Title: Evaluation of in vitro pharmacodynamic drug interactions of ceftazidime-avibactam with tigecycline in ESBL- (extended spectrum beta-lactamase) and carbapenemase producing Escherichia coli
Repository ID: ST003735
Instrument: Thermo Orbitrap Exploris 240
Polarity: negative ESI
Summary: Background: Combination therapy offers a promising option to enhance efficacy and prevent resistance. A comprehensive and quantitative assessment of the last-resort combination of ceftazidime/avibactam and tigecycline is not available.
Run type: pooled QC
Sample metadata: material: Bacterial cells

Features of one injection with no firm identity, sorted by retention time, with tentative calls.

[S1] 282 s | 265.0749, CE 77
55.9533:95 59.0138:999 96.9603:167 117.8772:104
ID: Tentative composition C10H17O6S-.
Peaks: 59.0138 = C2H3O2-; 96.9603 = HO4S-

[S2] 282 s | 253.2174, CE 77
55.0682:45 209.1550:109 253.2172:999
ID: C16H29O2-; most likely C16H30O2 as [M-H]-. No structure assigned. A better scan would help confirm this.
Peaks: 209.1550 = C13H21O2-; 253.2172 = C16H29O2- precursor

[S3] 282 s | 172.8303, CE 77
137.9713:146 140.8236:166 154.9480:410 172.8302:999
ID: Reads as inorganic or metal-containing ion. A better scan would help confirm this.
